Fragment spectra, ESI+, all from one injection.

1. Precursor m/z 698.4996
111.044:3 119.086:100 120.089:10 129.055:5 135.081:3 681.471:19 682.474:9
Likely formula C42H64O7 ([M+NH4]+, ion C42H68NO7+). Elutes at 20.3 min.
Ranked candidates for C42H64O7 [M+NH4]+: CCCCCCCCCCCCCCCCCC(=O)OCC(O)C1OC(c2ccc(C)c(C)c2)OC2COC(c3ccc(C)c(C)c3)OC21 (0.33); something else (0.67)
Peak formulas, by exact mass: m/z 119.086 C9H11+; m/z 129.055 C6H9O3+; m/z 681.471 C42H65O7+ (loss of NH3)

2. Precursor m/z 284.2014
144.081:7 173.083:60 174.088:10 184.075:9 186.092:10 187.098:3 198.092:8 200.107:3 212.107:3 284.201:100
Tentatively 3-methyl-2-[(E)-non-2-enyl]-1H-quinolin-4-one, CCCCCCC=CCc1[nH]c2ccccc2c(=O)c1C (C19H25NO, [M+H]+). Likely class: Quinolines and derivatives. Elutes at 19.2 min.
Ranked candidates for C19H25NO [M+H]+: 3-methyl-2-[(E)-non-2-enyl]-1H-quinolin-4-one, CCCCCCC=CCc1[nH]c2ccccc2c(=O)c1C (0.62); 2-methyl-3-[(Z)-non-2-enyl]-1H-quinolin-4-one, CCCCCCC=CCc1c(C)[nH]c2ccccc2c1=O (0.06); something else (0.32)
Peak formulas, by exact mass: m/z 144.081 C10H10N+; m/z 173.083 C11H11NO+•; m/z 184.075 C12H10NO+; m/z 186.092 C12H12NO+ (loss of C7H14); m/z 198.092 C13H12NO+ (loss of C6H14); m/z 200.107 C13H14NO+ (loss of C6H12); m/z 212.107 C14H14NO+ (loss of C5H12); m/z 284.201 C19H26NO+ (precursor)

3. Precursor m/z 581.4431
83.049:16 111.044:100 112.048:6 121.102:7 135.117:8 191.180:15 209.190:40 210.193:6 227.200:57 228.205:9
Tentative formulas, best first: C34H61O7+ 0.71. Top candidate: [M+H]+ of C34H60O7. If C34H61O7+: fragments: 227.200 C14H27O2+, 209.190 C14H25O+, 191.180 C14H23+, 135.117 C10H15+, 121.102 C9H13+, 111.044 C6H7O2+, 83.049 C5H7O+. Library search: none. Elutes at 17.3 min.

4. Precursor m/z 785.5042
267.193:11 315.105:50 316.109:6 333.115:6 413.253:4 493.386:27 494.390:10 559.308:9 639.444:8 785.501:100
[M+Na]+ of C40H74O13; probably CCCCCCCCCCCC(CC(=O)O)OC(=O)CC(CCCCCCCCCCC)OC1OC(C)C(O)C(O)C1OC1OC(C)C(O)C(O)C1O or a near isomer. Likely class: Fatty Acyls. Elutes at 17.3 min.
Ranked candidates for C40H74O13 [M+Na]+: CCCCCCCCCCCC(CC(=O)O)OC(=O)CC(CCCCCCCCCCC)OC1OC(C)C(O)C(O)C1OC1OC(C)C(O)C(O)C1O (0.72); something else (0.28)
Peak formulas, by exact mass: m/z 267.193 C14H28NaO3+; m/z 315.105 C12H20NaO8+; m/z 333.115 C12H22NaO9+; m/z 413.253 C22H37O7+; m/z 493.386 C28H54NaO5+; m/z 559.308 C26H48NaO11+; m/z 639.444 C34H64NaO9+; m/z 785.501 C40H74NaO13+ (precursor)

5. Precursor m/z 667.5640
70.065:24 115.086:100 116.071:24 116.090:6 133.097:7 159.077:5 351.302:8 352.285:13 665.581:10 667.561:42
Likely formula C39H74N2O6 ([M+H]+, ion C39H75N2O6+). Likely class: Carboxylic acids and derivatives. Elutes at 22.7 min.
Ranked candidates for C39H74N2O6 [M+H]+: CCCCCCC=CCCCCCCCC(O)CC(=O)OC(CCCCCCCCCCCCC)CC(=O)NC(CCCN)C(=O)O (in silico) (0.11); something else (0.89)
Peak formulas, by exact mass: m/z 70.065 C4H8N+; m/z 115.086 C5H11N2O+; m/z 116.071 C5H10NO2+; m/z 133.097 C5H13N2O2+; m/z 159.077 C6H11N2O3+; m/z 351.302 C21H39N2O2+; m/z 352.285 C21H38NO3+; m/z 667.561 C39H75N2O6+ (precursor)

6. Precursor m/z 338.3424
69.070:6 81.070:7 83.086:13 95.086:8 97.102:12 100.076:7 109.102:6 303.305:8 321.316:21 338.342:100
Likely formula C22H43NO ([M+H]+, ion C22H44NO+). Likely class: Fatty Acyls. Elutes at 17.8 min.
Peak formulas, by exact mass: m/z 69.070 C5H9+; m/z 81.070 C6H9+; m/z 83.086 C6H11+; m/z 95.086 C7H11+; m/z 97.102 C7H13+; m/z 100.076 C5H10NO+; m/z 109.102 C8H13+; m/z 303.305 C22H39+ (loss of H2O + NH3); m/z 321.316 C22H41O+ (loss of NH3); m/z 338.342 C22H44NO+ (precursor)

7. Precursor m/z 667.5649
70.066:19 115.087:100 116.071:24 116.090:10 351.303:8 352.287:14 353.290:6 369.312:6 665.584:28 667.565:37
Likely formula C39H74N2O6 ([M+H]+, ion C39H75N2O6+). Likely class: Carboxylic acids and derivatives. Elutes at 21.9 min.
Ranked candidates for C39H74N2O6 [M+H]+: CCCCCCC=CCCCCCCCC(O)CC(=O)OC(CCCCCCCCCCCCC)CC(=O)NC(CCCN)C(=O)O (in silico) (0.11); something else (0.89)
Peak formulas, by exact mass: m/z 70.066 C4H8N+; m/z 115.087 C5H11N2O+; m/z 116.071 C5H10NO2+; m/z 352.287 C24H36N2+•; m/z 369.312 C21H41N2O3+; m/z 667.565 C39H75N2O6+ (precursor)

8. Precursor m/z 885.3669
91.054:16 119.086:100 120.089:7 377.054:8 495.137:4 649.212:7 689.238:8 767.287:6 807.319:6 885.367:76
Tentatively CC(C)(c1ccccc1)c1ccc(OP2(=O)OCC3(CO2)COP(=O)(Oc2ccc(C(C)(C)c4ccccc4)cc2C(C)(C)c2ccccc2)OC3)c(C(C)(C)c2ccccc2)c1 (C53H58O8P2, [M+H]+). A better scan would help confirm this. Elutes at 18.0 min.
Ranked candidates for C53H58O8P2 [M+H]+: CC(C)(c1ccccc1)c1ccc(OP2(=O)OCC3(CO2)COP(=O)(Oc2ccc(C(C)(C)c4ccccc4)cc2C(C)(C)c2ccccc2)OC3)c(C(C)(C)c2ccccc2)c1 (0.52); something else (0.48)
Peak formulas, by exact mass: m/z 91.054 C7H7+; m/z 119.086 C9H11+; m/z 377.054 C14H19O8P2+; m/z 649.212 C35H39O8P2+; m/z 807.319 C47H53O8P2+ (loss of C6H6); m/z 885.367 C53H59O8P2+ (precursor)

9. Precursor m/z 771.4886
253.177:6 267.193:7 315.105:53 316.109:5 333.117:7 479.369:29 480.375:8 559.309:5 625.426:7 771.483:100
Likely formula C39H72O13 ([M+Na]+, ion C39H72NaO13+). Elutes at 16.6 min.
Ranked candidates for C39H72O13 [M+Na]+: CCCCCCCCCCCC(CC(=O)OC(CCCCCCCCCC)CC(=O)O)OC1OC(C)C(O)C(O)C1OC1OC(C)C(O)C(O)C1O (in silico) (0.13); CCCCCCCCCCCC(CC(=O)O)OC(=O)CC(CCCCCCCCCC)OC1OC(C)C(O)C(O)C1OC1OC(C)C(O)C(O)C1O (in silico) (0.04); something else (0.83)
Peak formulas, by exact mass: m/z 253.177 C13H26NaO3+; m/z 267.193 C14H28NaO3+; m/z 315.105 C12H20NaO8+; m/z 333.117 C12H22NaO9+; m/z 559.309 C26H48NaO11+; m/z 771.483 C39H72NaO13+ (precursor)

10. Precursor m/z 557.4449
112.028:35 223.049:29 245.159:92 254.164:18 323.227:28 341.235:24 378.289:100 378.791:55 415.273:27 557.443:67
Formula: undetermined. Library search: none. Elutes at 16.3 min.

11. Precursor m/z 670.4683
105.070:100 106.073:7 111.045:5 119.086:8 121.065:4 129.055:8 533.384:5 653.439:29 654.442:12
Likely formula C40H60O7 ([M+NH4]+, ion C40H64NO7+). Elutes at 19.8 min.
Ranked candidates for C40H60O7 [M+NH4]+: CCCCCCCCCCCCCCCCCC(=O)OCC(O)C1OC(c2ccc(C)cc2)OC2COC(c3ccc(C)cc3)OC21 (0.48); something else (0.52)
Peak formulas, by exact mass: m/z 105.070 C8H9+; m/z 111.045 C6H7O2+; m/z 119.086 C9H11+; m/z 121.065 C8H9O+; m/z 129.055 C6H9O3+; m/z 533.384 C32H53O6+

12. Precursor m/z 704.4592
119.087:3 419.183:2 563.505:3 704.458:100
Tentative composition C42H64NaO7+. What was isolated is the M+1 isotope of that ion. Elutes at 20.2 min.

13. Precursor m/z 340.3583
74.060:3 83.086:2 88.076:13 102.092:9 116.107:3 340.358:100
[M+H]+ of C22H45NO; a weak lead is Docosanamide, CCCCCCCCCCCCCCCCCCCCCC(N)=O or something close to it. Likely class: Fatty Acyls. Elutes at 19.1 min.
Ranked candidates for C22H45NO [M+H]+: Docosanamide, CCCCCCCCCCCCCCCCCCCCCC(N)=O (0.69); amylamine-C17:0, CCCCCCCCCCCCCCCCC(=O)NCCCCC (0.03); something else (0.28)
Peak formulas, by exact mass: m/z 74.060 C3H8NO+; m/z 83.086 C6H11+; m/z 88.076 C4H10NO+; m/z 102.092 C5H12NO+; m/z 116.107 C6H14NO+; m/z 340.358 C22H46NO+ (precursor)

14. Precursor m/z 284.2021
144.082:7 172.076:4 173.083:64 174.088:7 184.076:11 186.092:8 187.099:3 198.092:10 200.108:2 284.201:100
Tentatively 3-methyl-2-[(E)-non-2-enyl]-1H-quinolin-4-one, CCCCCCC=CCc1[nH]c2ccccc2c(=O)c1C (C19H25NO, [M+H]+). Likely class: Quinolines and derivatives. Elutes at 20.8 min.
Ranked candidates for C19H25NO [M+H]+: 3-methyl-2-[(E)-non-2-enyl]-1H-quinolin-4-one, CCCCCCC=CCc1[nH]c2ccccc2c(=O)c1C (0.62); 2-methyl-3-[(Z)-non-2-enyl]-1H-quinolin-4-one, CCCCCCC=CCc1c(C)[nH]c2ccccc2c1=O (0.06); something else (0.32)
Peak formulas, by exact mass: m/z 144.082 C10H10N+; m/z 172.076 C11H10NO+; m/z 173.083 C11H11NO+•; m/z 184.076 C12H10NO+; m/z 186.092 C12H12NO+ (loss of C7H14); m/z 198.092 C13H12NO+ (loss of C6H14); m/z 284.201 C19H26NO+ (precursor)

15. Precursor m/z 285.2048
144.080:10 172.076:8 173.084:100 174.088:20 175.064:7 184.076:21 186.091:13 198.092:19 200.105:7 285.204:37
Tentatively 3-methyl-2-[(E)-non-2-enyl]-1H-quinolin-4-one, CCCCCCC=CCc1[nH]c2ccccc2c(=O)c1C (C19H25NO, [M+H]+). What was isolated is the M+1 isotope of that ion. Elutes at 17.1 min.

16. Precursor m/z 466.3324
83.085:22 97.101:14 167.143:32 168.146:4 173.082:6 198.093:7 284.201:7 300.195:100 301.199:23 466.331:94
Tentative composition C30H44NO3+. Elutes at 18.4 min.
Peak formulas, by exact mass: m/z 83.085 C6H11+; m/z 97.101 C7H13+; m/z 167.143 C11H19O+; m/z 284.201 C19H26NO+; m/z 300.195 C19H26NO2+; m/z 466.331 C30H44NO3+ (precursor)

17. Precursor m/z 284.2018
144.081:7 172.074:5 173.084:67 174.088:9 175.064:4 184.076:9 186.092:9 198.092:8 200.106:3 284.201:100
Tentatively 3-methyl-2-[(E)-non-2-enyl]-1H-quinolin-4-one, CCCCCCC=CCc1[nH]c2ccccc2c(=O)c1C (C19H25NO, [M+H]+). Likely class: Quinolines and derivatives. Elutes at 22.3 min.
Ranked candidates for C19H25NO [M+H]+: 3-methyl-2-[(E)-non-2-enyl]-1H-quinolin-4-one, CCCCCCC=CCc1[nH]c2ccccc2c(=O)c1C (0.62); 2-methyl-3-[(Z)-non-2-enyl]-1H-quinolin-4-one, CCCCCCC=CCc1c(C)[nH]c2ccccc2c1=O (0.06); something else (0.32)
Peak formulas, by exact mass: m/z 144.081 C10H10N+; m/z 173.084 C11H11NO+•; m/z 184.076 C12H10NO+; m/z 186.092 C12H12NO+ (loss of C7H14); m/z 198.092 C13H12NO+ (loss of C6H14); m/z 284.201 C19H26NO+ (precursor)

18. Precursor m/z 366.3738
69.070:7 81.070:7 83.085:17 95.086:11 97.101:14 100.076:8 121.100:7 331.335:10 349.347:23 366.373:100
Likely formula C24H47NO ([M+H]+, ion C24H48NO+). Likely class: Fatty Acyls. Elutes at 19.2 min.
Peak formulas, by exact mass: m/z 69.070 C5H9+; m/z 81.070 C6H9+; m/z 83.085 C6H11+; m/z 95.086 C7H11+; m/z 97.101 C7H13+; m/z 100.076 C5H10NO+; m/z 121.100 C9H13+; m/z 349.347 C24H45O+ (loss of NH3); m/z 366.373 C24H48NO+ (precursor)

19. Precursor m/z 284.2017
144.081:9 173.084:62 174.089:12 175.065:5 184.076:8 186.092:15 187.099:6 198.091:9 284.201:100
Tentatively 3-methyl-2-[(E)-non-2-enyl]-1H-quinolin-4-one, CCCCCCC=CCc1[nH]c2ccccc2c(=O)c1C (C19H25NO, [M+H]+). Likely class: Quinolines and derivatives. Elutes at 16.5 min.
Ranked candidates for C19H25NO [M+H]+: 3-methyl-2-[(E)-non-2-enyl]-1H-quinolin-4-one, CCCCCCC=CCc1[nH]c2ccccc2c(=O)c1C (0.61); 2-methyl-3-[(Z)-non-2-enyl]-1H-quinolin-4-one, CCCCCCC=CCc1c(C)[nH]c2ccccc2c1=O (0.06); something else (0.33)
Peak formulas, by exact mass: m/z 144.081 C10H10N+; m/z 173.084 C11H11NO+•; m/z 184.076 C12H10NO+; m/z 186.092 C12H12NO+ (loss of C7H14); m/z 198.091 C13H12NO+ (loss of C6H14); m/z 284.201 C19H26NO+ (precursor)

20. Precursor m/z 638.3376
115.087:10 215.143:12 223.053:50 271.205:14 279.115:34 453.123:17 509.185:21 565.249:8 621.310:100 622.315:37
Tentative composition C33H54NO7P2+. Elutes at 18.2 min.
Ranked candidates for C33H50O7P2 [M+NH4]+: CC(C)(C)c1ccc(OP2OCC3(CO2)COP(=O)(Oc2ccc(C(C)(C)C)cc2C(C)(C)C)OC3)c(C(C)(C)C)c1 (0.45); something else (0.55)
Peak formulas, by exact mass: m/z 215.143 C15H19O+; m/z 223.053 C11H12O3P+; m/z 271.205 C19H27O+; m/z 279.115 C15H20O3P+; m/z 453.123 C21H27O7P2+; m/z 509.185 C25H35O7P2+; m/z 565.249 C29H43O7P2+ (loss of C4H11N); m/z 621.310 C33H51O7P2+ (loss of NH3)

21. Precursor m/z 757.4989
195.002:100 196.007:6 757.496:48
Likely formula C39H75O10P ([M+Na]+, ion C39H75NaO10P+). Likely class: Glycerophospholipids. Elutes at 19.4 min.
Peak formulas, by exact mass: m/z 195.002 C3H9NaO6P+; m/z 757.496 C39H75NaO10P+ (precursor)

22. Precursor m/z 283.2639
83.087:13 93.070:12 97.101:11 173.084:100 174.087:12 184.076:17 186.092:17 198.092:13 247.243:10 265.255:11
The ion is C18H35O2+. A better scan would help confirm this. Some main peaks are unassigned, so the spectrum may be mixed. Elutes at 16.1 min.

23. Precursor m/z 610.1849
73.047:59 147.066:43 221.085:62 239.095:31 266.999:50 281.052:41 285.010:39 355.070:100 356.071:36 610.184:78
Fragments with one fitting formula: 147.066 C6H11O4+. Formula: undetermined. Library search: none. Elutes at 22.5 min.

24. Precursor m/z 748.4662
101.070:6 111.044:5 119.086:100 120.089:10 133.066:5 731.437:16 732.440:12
Fragments with one fitting formula: 119.086 C9H11+, 111.044 C6H7O2+. Formula: undetermined. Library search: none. Elutes at 19.4 min.

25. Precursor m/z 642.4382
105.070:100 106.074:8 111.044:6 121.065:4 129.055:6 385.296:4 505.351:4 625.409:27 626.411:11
Tentative composition C38H60NO7+. Elutes at 19.0 min.
Ranked candidates for C38H56O7 [M+NH4]+: CCCCCCCCCCCCCCCC(=O)OCC(O)C1OC(c2ccc(C)cc2)OC2COC(c3ccc(C)cc3)OC21 (in silico) (0.16); something else (0.84)
Peak formulas, by exact mass: m/z 105.070 C8H9+; m/z 111.044 C6H7O2+; m/z 129.055 C6H9O3+; m/z 385.296 C22H41O5+; m/z 625.409 C38H57O7+ (loss of NH3)

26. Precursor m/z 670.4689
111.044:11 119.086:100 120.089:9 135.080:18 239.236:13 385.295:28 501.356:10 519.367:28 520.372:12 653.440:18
Tentative composition C40H64NO7+. Elutes at 19.2 min.
Ranked candidates for C40H60O7 [M+NH4]+: CCCCCCCCCCCCCCCC(=O)OCC(O)C1OC(c2ccc(C)c(C)c2)OC2COC(c3ccc(C)c(C)c3)OC21 (in silico) (0.11); CCCCCCCCCCCCCCCC(=O)OC(CO)C1OC(c2ccc(C)c(C)c2)OC2COC(c3ccc(C)c(C)c3)OC21 (in silico) (0.03); something else (0.86)
Peak formulas, by exact mass: m/z 111.044 C6H7O2+; m/z 119.086 C9H11+; m/z 135.080 C9H11O+; m/z 239.236 C16H31O+; m/z 385.295 C22H41O5+; m/z 519.367 C31H51O6+; m/z 653.440 C40H61O7+ (loss of NH3)

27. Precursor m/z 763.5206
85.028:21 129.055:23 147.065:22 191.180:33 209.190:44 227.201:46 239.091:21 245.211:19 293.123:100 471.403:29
[M+H]+ of C40H74O13; a weak lead is CCCCCCCCCCCC(CC(=O)O)OC(=O)CC(CCCCCCCCCCC)OC1OC(C)C(O)C(O)C1OC1OC(C)C(O)C(O)C1O or something close to it. Likely class: Fatty Acyls. Elutes at 17.5 min.
Ranked candidates for C40H74O13 [M+H]+: CCCCCCCCCCCC(CC(=O)O)OC(=O)CC(CCCCCCCCCCC)OC1OC(C)C(O)C(O)C1OC1OC(C)C(O)C(O)C1O (0.55); something else (0.45)
Peak formulas, by exact mass: m/z 85.028 C4H5O2+; m/z 129.055 C6H9O3+; m/z 147.065 C6H11O4+; m/z 191.180 C14H23+; m/z 209.190 C14H25O+; m/z 227.201 C14H27O2+; m/z 239.091 C12H15O5+; m/z 245.211 C14H29O3+; m/z 293.123 C12H21O8+; m/z 471.403 C28H55O5+

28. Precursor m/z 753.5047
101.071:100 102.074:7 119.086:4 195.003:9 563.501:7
Tentative composition C40H75NaO9P+. This ion alone may not settle the call. Some main peaks are unassigned, so the spectrum may be mixed. Elutes at 19.5 min.

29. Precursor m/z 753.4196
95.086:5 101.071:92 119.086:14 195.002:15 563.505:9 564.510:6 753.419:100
Fragments with one fitting formula: 119.086 C9H11+, 101.071 C4H9N2O+, 95.086 C7H11+. Formula: undetermined. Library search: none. Elutes at 19.4 min.

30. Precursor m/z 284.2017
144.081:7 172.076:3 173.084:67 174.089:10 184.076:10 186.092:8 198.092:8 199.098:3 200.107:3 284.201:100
Tentatively 3-methyl-2-[(E)-non-2-enyl]-1H-quinolin-4-one, CCCCCCC=CCc1[nH]c2ccccc2c(=O)c1C (C19H25NO, [M+H]+). Likely class: Quinolines and derivatives. Elutes at 20.0 min.
Ranked candidates for C19H25NO [M+H]+: 3-methyl-2-[(E)-non-2-enyl]-1H-quinolin-4-one, CCCCCCC=CCc1[nH]c2ccccc2c(=O)c1C (0.62); 2-methyl-3-[(Z)-non-2-enyl]-1H-quinolin-4-one, CCCCCCC=CCc1c(C)[nH]c2ccccc2c1=O (0.06); something else (0.32)
Peak formulas, by exact mass: m/z 144.081 C10H10N+; m/z 172.076 C11H10NO+; m/z 173.084 C11H11NO+•; m/z 184.076 C12H10NO+; m/z 186.092 C12H12NO+ (loss of C7H14); m/z 198.092 C13H12NO+ (loss of C6H14); m/z 200.107 C13H14NO+ (loss of C6H12); m/z 284.201 C19H26NO+ (precursor)

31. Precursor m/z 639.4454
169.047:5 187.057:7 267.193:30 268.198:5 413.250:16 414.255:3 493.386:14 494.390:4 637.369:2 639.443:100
[M+Na]+ of C34H64O9; a weak lead is CCCCCCCCCCCC(CC(=O)O)OC(=O)CC(CCCCCCCCCCC)OC1OC(C)C(O)C(O)C1O or something close to it. Elutes at 18.3 min.
Ranked candidates for C34H64O9 [M+Na]+: CCCCCCCCCCCC(CC(=O)O)OC(=O)CC(CCCCCCCCCCC)OC1OC(C)C(O)C(O)C1O (0.60); something else (0.40)
Peak formulas, by exact mass: m/z 169.047 C6H10NaO4+; m/z 187.057 C6H12NaO5+; m/z 267.193 C14H28NaO3+; m/z 413.250 C20H38NaO7+; m/z 493.386 C28H54NaO5+; m/z 639.443 C34H64NaO9+ (precursor)

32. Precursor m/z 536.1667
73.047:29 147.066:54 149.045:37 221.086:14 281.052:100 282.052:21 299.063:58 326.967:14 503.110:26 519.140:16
Precursor loses NH3 to 519.140. Fragments with one fitting formula: 149.045 C6H5N4O+, 147.066 C7H7N4+. Formula: undetermined. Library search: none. Elutes at 20.7 min.

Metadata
Organism: Burkholderia
Instrument: impact
Medium: LB
Time: 24 h
Strain: Burkholderia multivorans CF-1
Extract: ethyl acetate
Title: Burkholderia trimethoprim LB
Keywords: Burkholderia, Trimethoprim
